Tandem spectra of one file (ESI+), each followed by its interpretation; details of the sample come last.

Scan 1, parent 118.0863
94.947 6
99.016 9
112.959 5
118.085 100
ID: Tentative composition C5H12NO2+. RT = 316 s

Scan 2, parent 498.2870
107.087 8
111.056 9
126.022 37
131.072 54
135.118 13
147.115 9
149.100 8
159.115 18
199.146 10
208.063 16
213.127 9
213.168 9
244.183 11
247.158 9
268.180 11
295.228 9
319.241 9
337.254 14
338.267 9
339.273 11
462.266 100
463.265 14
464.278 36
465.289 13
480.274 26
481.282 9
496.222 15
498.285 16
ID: [M+H-H2O]+ of C26H45NO7S; probably Taurocholic acid, CC(CCC(=O)NCCS(=O)(=O)O)C1CCC2C3C(O)CC4CC(O)CCC4(C)C3CC(O)C12C or a near isomer. Class: Steroids and steroid derivatives. Confidence 0.73. RT = 312 s.
Assigned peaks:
  107.087 C8H11+
  126.022 C2H8NO3S+
  131.072 C6H11O3+
  135.118 C10H15+
  147.115 C11H15+
  149.100 C7H17OS+
  213.127 C15H17O+
  213.168 C13H25S+
  295.228 C18H31O3+
  319.241 C24H31+
  338.267 C20H36NO3+
  339.273 C21H39OS+
  462.266 C26H40NO4S+
  480.274 C26H42NO5S+
  498.285 C26H44NO6S+ (precursor)

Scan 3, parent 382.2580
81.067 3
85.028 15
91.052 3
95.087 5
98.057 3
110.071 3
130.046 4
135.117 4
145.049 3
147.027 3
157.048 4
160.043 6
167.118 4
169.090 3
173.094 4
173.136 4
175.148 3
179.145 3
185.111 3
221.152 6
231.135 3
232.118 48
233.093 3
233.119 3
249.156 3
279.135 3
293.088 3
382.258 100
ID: Tentative composition C21H36NO5+. This scan alone may not settle the call. Confidence 0.74. RT = 310 s.
Assigned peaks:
  85.028 C4H5O2+
  95.087 C7H11+
  135.117 C10H15+
  145.049 C6H9O4+
  147.027 C5H7O5+
  157.048 C7H9O4+
  175.148 C13H19+
  179.145 C12H19O+
  221.152 C14H21O2+
  232.118 C10H18NO5+
  382.258 C21H36NO5+ (precursor)

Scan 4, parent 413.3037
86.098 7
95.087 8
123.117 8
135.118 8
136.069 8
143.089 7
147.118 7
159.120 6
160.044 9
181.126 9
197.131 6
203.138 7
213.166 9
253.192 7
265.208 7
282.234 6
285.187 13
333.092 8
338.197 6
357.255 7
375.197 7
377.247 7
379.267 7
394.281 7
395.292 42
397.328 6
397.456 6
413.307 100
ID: Tentative composition C27H41O3+. RT = 331 s

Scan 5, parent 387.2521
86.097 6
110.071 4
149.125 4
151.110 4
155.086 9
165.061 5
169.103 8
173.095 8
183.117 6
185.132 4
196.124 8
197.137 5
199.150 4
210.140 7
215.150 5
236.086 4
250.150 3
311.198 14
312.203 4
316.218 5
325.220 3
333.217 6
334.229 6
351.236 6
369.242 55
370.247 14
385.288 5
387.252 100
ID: Losses from the precursor: H2O to 369.242. Fragments with one fitting formula: 86.097 C5H12N+. Formula: undetermined. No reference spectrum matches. RT = 340 s

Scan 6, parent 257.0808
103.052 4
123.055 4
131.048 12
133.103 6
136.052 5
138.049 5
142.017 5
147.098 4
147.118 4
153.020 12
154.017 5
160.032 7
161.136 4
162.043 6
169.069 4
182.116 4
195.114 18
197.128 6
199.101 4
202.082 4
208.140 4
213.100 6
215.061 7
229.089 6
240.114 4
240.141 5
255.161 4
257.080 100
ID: Tentative composition C15H13O4+. RT = 326 s

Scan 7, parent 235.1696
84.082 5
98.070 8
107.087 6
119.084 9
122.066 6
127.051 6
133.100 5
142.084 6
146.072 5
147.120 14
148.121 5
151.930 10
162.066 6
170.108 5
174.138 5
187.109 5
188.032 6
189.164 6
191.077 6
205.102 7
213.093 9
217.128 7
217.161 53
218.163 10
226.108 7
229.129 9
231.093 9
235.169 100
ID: Composition C15H23O2+; not identified further. RT = 327 s

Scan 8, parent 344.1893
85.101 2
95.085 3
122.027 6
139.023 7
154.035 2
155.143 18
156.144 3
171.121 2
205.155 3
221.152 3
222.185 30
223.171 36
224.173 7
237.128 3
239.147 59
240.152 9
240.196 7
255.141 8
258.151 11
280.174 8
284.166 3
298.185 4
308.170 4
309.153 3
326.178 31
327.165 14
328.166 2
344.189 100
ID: C17H30NO4S+; most likely C17H29NO4S as [M+H]+. No structure assigned. Confidence 0.81. RT = 319 s.
Assigned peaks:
  85.101 C6H13+
  95.085 C7H11+
  122.027 C3H8NO2S+
  139.023 C7H7OS+
  155.143 C10H19O+
  171.121 C10H19S+
  221.152 C14H21O2+
  222.185 C14H24NO+
  223.171 C14H23O2+
  239.147 C14H23OS+
  240.196 C14H26NO2+
  255.141 C14H23O2S+
  280.174 C16H26NOS+
  284.166 C15H26NO2S+
  298.185 C16H28NO2S+
  308.170 C17H26NO2S+
  309.153 C17H25O3S+
  326.178 C17H28NO3S+
  327.165 C17H27O4S+
  344.189 C17H30NO4S+ (precursor)

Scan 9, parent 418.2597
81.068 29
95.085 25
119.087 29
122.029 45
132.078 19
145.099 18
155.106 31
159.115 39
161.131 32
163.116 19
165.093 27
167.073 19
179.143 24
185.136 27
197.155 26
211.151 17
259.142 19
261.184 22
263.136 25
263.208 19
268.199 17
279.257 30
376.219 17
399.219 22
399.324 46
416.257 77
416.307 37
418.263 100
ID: Tentative composition C21H40NO5S+. This scan alone may not settle the call. Confidence 0.83. RT = 307 s.
Assigned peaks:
  95.085 C7H11+
  119.087 C9H11+
  122.029 C3H8NO2S+
  155.106 C9H15O2+
  163.116 C8H19OS+
  167.073 C6H15O3S+
  179.143 C12H19O+
  185.136 C11H21S+
  197.155 C12H21O2+
  376.219 C18H34NO5S+
  418.263 C21H40NO5S+ (precursor)

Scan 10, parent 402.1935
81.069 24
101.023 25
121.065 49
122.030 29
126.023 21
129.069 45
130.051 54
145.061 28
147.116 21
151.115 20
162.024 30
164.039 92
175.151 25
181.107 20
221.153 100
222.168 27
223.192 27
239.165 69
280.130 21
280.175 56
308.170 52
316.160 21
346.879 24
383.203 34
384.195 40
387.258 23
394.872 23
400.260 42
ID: Tentative composition C19H32NO6S+. Confidence 0.60. RT = 320 s.
Assigned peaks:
  81.069 C6H9+
  101.023 C4H5O3+
  121.065 C8H9O+
  126.023 C2H8NO3S+
  129.069 C10H9+
  130.051 C5H8NO3+
  147.116 C11H15+
  162.024 C5H8NO3S+
  164.039 C5H10NO3S+
  175.151 C10H23S+
  181.107 C7H17O5+
  221.153 C14H21O2+
  239.165 C14H23O3+
  308.170 C17H26NO2S+
  316.160 C15H26NO4S+

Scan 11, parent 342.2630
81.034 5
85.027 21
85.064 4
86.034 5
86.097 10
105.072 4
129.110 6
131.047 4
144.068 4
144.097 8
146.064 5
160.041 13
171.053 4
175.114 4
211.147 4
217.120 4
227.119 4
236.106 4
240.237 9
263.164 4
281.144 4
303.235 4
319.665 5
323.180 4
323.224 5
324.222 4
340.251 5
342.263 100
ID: Tentative composition C19H36NO4+. RT = 339 s

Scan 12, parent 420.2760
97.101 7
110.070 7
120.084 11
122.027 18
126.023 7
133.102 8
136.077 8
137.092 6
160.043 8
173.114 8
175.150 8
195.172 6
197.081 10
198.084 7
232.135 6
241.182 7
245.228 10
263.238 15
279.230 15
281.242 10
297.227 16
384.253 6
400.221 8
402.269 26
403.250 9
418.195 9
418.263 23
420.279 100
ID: Tentative composition C24H38NO5+. This scan alone may not settle the call. RT = 329 s

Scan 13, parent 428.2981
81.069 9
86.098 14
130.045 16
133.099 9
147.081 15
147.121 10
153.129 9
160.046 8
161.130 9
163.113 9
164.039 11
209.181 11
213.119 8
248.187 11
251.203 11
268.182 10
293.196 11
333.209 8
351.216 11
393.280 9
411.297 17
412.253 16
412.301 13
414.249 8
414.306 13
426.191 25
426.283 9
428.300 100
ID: Tentative composition C23H42NO6+. This scan alone may not settle the call. RT = 322 s

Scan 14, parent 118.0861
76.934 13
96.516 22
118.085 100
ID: Tentative composition C5H12NO2+. This scan alone may not settle the call. RT = 328 s

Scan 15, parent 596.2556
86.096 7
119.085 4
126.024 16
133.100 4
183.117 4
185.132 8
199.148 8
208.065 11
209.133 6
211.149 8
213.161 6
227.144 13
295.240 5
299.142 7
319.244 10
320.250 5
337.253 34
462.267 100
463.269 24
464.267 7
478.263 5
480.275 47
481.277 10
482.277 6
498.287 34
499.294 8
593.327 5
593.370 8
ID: [M+H]+ of C26H45NO10S2; a weak lead is 3-Sulfocholyltaurine, CC(CCC(=O)NCCS(=O)(=O)O)C1CCC2C3C(O)CC4CC(OS(=O)(=O)O)CCC4(C)C3CC(O)C12C or something close to it. Class: Steroids and steroid derivatives. Confidence 0.52. RT = 314 s.
Ranked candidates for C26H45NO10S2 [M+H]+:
  32% 3-Sulfocholyltaurine, CC(CCC(=O)NCCS(=O)(=O)O)C1CCC2C3C(O)CC4CC(OS(=O)(=O)O)CCC4(C)C3CC(O)C12C
  7% CC(CCC(=O)NCCS(=O)(=O)O)C1CCC2C3C(OS(=O)(=O)O)CC4CC(O)CCC4(C)C3CC(O)C12C
  3% CC(CCC(=O)NCCS(=O)(=O)O)C1CCC2C3C(OS(=O)(=O)O)C(O)C4CC(O)CCC4(C)C3CCC12C
  58% something else
Assigned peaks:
  86.096 C5H12N+
  119.085 C9H11+
  133.100 C10H13+
  183.117 C14H15+
  185.132 C14H17+
  199.148 C15H19+
  208.065 C7H14NO4S+
  209.133 C16H17+
  211.149 C16H19+
  227.144 C16H19O+
  295.240 C22H31+
  299.142 C22H19O+
  498.287 C26H44NO6S+
  499.294 C26H43O9+

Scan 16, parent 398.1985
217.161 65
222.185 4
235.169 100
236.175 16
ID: Tentative composition C20H32NO5S+. Confidence 0.67. RT = 325 s.
Assigned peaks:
  222.185 C14H24NO+
  235.169 C15H23O2+

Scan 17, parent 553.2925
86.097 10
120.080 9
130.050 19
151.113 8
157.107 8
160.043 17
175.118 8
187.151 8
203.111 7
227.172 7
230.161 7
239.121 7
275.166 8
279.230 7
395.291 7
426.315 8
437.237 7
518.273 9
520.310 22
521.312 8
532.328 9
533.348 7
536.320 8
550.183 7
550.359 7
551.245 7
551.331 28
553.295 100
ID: Fragments with one fitting formula: 151.113 C10H15O+, 86.097 C5H12N+. Often a marker: 86.097 (leucine or isoleucine immonium); isomers are possible. Formula: undetermined. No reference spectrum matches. RT = 305 s

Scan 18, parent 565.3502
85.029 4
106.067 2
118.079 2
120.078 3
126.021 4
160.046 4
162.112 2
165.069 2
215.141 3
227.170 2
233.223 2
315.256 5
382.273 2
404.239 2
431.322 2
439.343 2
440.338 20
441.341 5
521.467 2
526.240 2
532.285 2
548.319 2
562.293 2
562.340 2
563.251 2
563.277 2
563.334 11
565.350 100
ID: C27H53N2O8S+; most likely C27H52N2O8S as [M+H]+. No structure assigned. This scan alone may not settle the call. Confidence 0.84. RT = 320 s.
Ranked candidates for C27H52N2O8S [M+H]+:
  18% C[N+](C)(C)CC(CC(=O)[O-])OC(=O)CCCCCCCCCCCCCCCCC(=O)NCCS(=O)(=O)O (in silico)
  82% something else
Assigned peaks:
  85.029 C4H5O2+
  106.067 C4H12NS+
  126.021 C2H8NO3S+
  162.112 C7H16NO3+
  233.223 C12H29N2O2+
  315.256 C18H35O4+
  382.273 C25H36NO2+
  431.322 C24H47O4S+
  440.338 C25H46NO5+
  565.350 C27H53N2O8S+ (precursor)

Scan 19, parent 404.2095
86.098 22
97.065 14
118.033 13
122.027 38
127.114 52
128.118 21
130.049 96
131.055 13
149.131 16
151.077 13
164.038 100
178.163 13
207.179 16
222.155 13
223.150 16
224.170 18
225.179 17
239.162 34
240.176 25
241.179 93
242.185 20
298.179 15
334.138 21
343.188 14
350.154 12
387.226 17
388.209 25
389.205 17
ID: Tentative composition C19H34NO6S+. Confidence 0.54. RT = 323 s.
Assigned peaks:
  86.098 C5H12N+
  97.065 C6H9O+
  118.033 C4H8NOS+
  122.027 C3H8NO2S+
  127.114 C8H15O+
  130.049 C5H8NO3+
  149.131 C11H17+
  151.077 C9H11O2+
  164.038 C5H10NO3S+
  240.176 C17H22N+
  241.179 C14H25O3+
  298.179 C19H24NO2+

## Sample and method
Sample origin: Mus musculus
Mass spectrometer: maXis
Preparation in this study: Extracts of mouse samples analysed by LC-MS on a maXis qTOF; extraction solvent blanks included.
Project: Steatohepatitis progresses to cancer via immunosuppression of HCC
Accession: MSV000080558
